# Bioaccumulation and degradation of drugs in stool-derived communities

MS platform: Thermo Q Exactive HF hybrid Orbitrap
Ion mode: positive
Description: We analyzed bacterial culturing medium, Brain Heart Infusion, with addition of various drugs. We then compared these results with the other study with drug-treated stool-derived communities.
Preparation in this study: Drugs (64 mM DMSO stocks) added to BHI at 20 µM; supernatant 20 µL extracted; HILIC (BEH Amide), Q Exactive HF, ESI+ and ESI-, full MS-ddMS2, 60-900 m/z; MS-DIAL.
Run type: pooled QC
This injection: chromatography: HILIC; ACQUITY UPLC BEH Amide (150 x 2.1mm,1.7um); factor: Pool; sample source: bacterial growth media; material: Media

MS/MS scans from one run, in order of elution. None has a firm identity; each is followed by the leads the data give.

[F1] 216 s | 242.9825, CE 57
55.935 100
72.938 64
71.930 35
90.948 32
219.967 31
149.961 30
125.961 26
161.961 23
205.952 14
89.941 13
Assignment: Likely inorganic or metal-containing ion.

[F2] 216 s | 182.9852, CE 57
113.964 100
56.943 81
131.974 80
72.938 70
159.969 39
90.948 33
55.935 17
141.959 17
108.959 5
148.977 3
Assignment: Likely inorganic or metal-containing ion.

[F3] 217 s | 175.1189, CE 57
70.066 100 "C4H8N+"
175.119 41 "C6H15N4O2+ (precursor)"
60.056 31
98.984 31
116.071 30 "C5H10NO2+"
151.937 22
92.901 16
158.092 10 "C6H12N3O2+"
130.098 6 "C5H12N3O+"
72.082 5 "C4H10N+"
Assignment: Tentatively Arginine, NC(N)=NCCCC(N)C(=O)O (C6H14N4O2, [M+H]+).
Ranked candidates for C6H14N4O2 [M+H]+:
Arginine, NC(N)=NCCCC(N)C(=O)O, p=0.66
other, p=0.34

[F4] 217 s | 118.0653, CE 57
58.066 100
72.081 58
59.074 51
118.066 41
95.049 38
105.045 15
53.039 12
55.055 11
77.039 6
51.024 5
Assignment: Ion formula C8H8N+; adduct and structure open. The spectrum may be mixed.

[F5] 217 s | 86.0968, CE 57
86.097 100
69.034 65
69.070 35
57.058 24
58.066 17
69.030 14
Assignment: Ion formula C5H12N+; adduct and structure open. A better scan would help confirm this.

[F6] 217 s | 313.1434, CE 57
91.055 100 "C7H7+"
149.023 31 "C8H5O3+"
65.039 13 "C5H5+"
121.029 1
121.038 1
143.931 1
Assignment: [M+H]+ of C19H20O4; probably Benzyl butyl phthalate, CCCCOC(=O)c1ccccc1C(=O)OCc1ccccc1 or a near isomer.
Ranked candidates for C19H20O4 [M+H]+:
Benzyl butyl phthalate, CCCCOC(=O)c1ccccc1C(=O)OCc1ccccc1, p=0.85
other, p=0.15

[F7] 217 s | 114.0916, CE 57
114.092 100 "C6H12NO+ (precursor)"
79.055 14 "C6H7+"
69.070 10 "C5H9+"
72.938 9
96.081 8 "C6H10N+"
90.948 5
55.055 3 "C4H7+"
97.065 2 "C6H9O+"
68.050 2 "C4H6N+"
71.050 2 "C4H7O+"
Assignment: Tentatively Caprolactam, OC1=NCCCCC1 (C6H11NO, [M+H]+).
Ranked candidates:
Caprolactam, OC1=NCCCCC1 as [M+H]+, p=0.65
Aminocaproic acid, NCCCCCC(=O)O as [M+H-H2O]+, p=0.04
other, p=0.31

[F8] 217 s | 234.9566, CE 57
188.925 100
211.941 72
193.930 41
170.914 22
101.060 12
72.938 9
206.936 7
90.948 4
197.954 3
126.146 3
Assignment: Likely inorganic or metal-containing ion.

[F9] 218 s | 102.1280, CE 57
102.128 100 "C6H16N+ (precursor)"
60.081 45 "C3H10N+"
74.060 17
56.050 10
88.062 5
Assignment: Ion formula probably C6H16N+.

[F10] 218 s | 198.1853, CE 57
198.185 100 "C12H24NO+ (precursor)"
55.055 6 "C4H7+"
69.070 3 "C5H9+"
83.086 3 "C6H11+"
57.070 2 "C4H9+"
97.102 2 "C7H13+"
67.055 1 "C5H7+"
81.070 1 "C6H9+"
71.086 1 "C5H11+"
79.055 1 "C6H7+"
Assignment: Tentatively Azacyclotridecan-2-one, O=C1CCCCCCCCCCCN1 (C12H23NO, [M+H]+).
Ranked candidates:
Azacyclotridecan-2-one, O=C1CCCCCCCCCCCN1 as [M+H]+, p=0.59
5-aminododecanoic acid, CCCCCCCC(N)CCCC(=O)O as [M+H-H2O]+, p=0.03
other, p=0.38

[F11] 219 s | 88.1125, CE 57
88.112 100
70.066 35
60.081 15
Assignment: C5H14N+; most likely C5H13N as [M+H]+. No structure assigned.

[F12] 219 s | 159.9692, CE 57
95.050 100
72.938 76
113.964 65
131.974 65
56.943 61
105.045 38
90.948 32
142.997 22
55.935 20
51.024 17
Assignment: Probably not a sample metabolite as such: iron adduct ion, FeC3H6NO3+.

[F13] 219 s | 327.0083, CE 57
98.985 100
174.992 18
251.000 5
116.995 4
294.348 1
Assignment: Ion formula probably C9H19Cl3O4P+.

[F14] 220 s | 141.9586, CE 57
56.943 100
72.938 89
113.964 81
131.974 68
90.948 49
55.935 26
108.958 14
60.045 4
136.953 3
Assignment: Likely inorganic or metal-containing ion.

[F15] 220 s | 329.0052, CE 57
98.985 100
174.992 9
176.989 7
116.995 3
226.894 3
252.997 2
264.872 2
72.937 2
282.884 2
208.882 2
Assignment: Ion formula probably C9H19Cl3O4P+. What was isolated is the M+2 isotope of that ion.

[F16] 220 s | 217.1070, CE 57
217.107 100 "C10H17O5+ (precursor)"
173.081 91 "C8H13O4+"
155.070 54 "C8H11O3+"
111.044 46 "C6H7O2+"
96.053 44
83.050 40 "C5H7O+"
55.055 39 "C4H7+"
129.055 30 "C6H9O3+"
95.049 27 "C6H7O+"
161.026 25
Assignment: Ion formula probably C10H17O5+.
Ranked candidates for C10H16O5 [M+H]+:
Lactone G (AA-DEG), O=C1CCCCC(=O)OCCOCCO1, p=0.10
other, p=0.90

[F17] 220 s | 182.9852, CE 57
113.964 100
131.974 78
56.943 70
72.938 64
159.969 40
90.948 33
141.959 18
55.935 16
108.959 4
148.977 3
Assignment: Likely inorganic or metal-containing ion.

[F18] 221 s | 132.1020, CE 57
86.097 100 "C5H12N+"
90.903 7
69.070 6 "C5H9+"
97.064 3
Assignment: C6H14NO2+; most likely C6H13NO2 as [M+H]+. No structure assigned.
Ranked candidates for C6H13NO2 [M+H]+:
Norleucine, CCCCC(N)C(=O)O, p=0.30
Leucine, CC(C)CC(N)C(=O)O, p=0.10
other, p=0.60

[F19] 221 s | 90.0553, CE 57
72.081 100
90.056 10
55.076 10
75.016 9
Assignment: Ion formula C3H8NO2+; adduct and structure open. A better scan would help confirm this. Some main peaks are unassigned, so the spectrum may be mixed.

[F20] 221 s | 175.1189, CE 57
70.066 100 "C4H8N+"
175.119 29 "C6H15N4O2+ (precursor)"
60.056 24
116.071 22 "C5H10NO2+ from *CCCC(N)C(=O)O"
98.985 21
151.938 19
92.901 15
158.092 8 "C6H12N3O2+"
108.956 3
Assignment: [M+H]+ of C6H14N4O2, probably Arginine, NC(N)=NCCCC(N)C(=O)O.
Ranked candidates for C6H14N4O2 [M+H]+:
Arginine, NC(N)=NCCCC(N)C(=O)O, p=0.85
other, p=0.15

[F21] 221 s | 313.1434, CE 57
91.055 100 "C7H7+"
149.023 33 "C8H5O3+"
65.039 14 "C5H5+"
164.976 1
78.941 1
Assignment: [M+H]+ of C19H20O4; probably Benzyl butyl phthalate, CCCCOC(=O)c1ccccc1C(=O)OCc1ccccc1 or a near isomer.
Ranked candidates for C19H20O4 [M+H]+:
Benzyl butyl phthalate, CCCCOC(=O)c1ccccc1C(=O)OCc1ccccc1, p=0.85
other, p=0.15

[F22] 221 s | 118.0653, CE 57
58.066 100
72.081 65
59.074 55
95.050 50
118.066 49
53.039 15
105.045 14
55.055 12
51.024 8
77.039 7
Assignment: Ion formula C8H8N+; adduct and structure open. The spectrum may be mixed.

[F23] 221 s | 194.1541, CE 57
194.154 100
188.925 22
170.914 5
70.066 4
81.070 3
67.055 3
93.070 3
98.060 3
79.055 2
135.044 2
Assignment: Ion formula C12H20NO+; adduct and structure open.

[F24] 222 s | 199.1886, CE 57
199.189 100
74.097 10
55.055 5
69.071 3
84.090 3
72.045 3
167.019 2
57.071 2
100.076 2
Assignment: [M+H]+ of C12H23NO, probably Azacyclotridecan-2-one, O=C1CCCCCCCCCCCN1. What was isolated is the M+1 isotope of that ion.

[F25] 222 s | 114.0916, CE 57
114.092 100 "C6H12NO+ (precursor)"
79.055 14 "C6H7+"
69.070 10 "C5H9+"
96.081 7 "C6H10N+"
72.938 5
97.065 4 "C6H9O+"
55.055 3 "C4H7+"
90.948 2
68.050 2 "C4H6N+"
Assignment: Tentatively Caprolactam, OC1=NCCCCC1 (C6H11NO, [M+H]+).
Ranked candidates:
Caprolactam, OC1=NCCCCC1 as [M+H]+, p=0.65
Aminocaproic acid, NCCCCCC(=O)O as [M+H-H2O]+, p=0.04
other, p=0.31

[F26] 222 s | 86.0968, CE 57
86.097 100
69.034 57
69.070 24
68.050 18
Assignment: Ion formula probably C5H12N+.

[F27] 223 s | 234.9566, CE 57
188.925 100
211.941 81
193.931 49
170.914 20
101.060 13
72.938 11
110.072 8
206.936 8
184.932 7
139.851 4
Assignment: Likely inorganic or metal-containing ion.

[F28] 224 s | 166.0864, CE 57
124.087 100
120.081 97 "C8H10N+ phenylalanine immonium"
103.055 22 "C8H7+"
83.061 10
95.050 6 "C6H7O+"
125.071 5
79.055 5 "C6H7+ from *c1ccccc1"
131.049 4 "C9H7O+"
92.917 3
Assignment: [M+H]+ of C9H11NO2, probably Phenylalanine, NC(Cc1ccccc1)C(=O)O. Class: Carboxylic acids and derivatives.
Ranked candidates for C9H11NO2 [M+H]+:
Phenylalanine, NC(Cc1ccccc1)C(=O)O, p=0.89
other, p=0.11

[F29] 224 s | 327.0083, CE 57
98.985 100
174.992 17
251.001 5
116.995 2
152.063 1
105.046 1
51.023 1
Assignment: Ion formula probably C9H19Cl3O4P+.

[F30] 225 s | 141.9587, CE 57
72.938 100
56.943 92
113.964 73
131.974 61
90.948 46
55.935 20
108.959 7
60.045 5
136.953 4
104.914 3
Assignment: Likely inorganic or metal-containing ion.
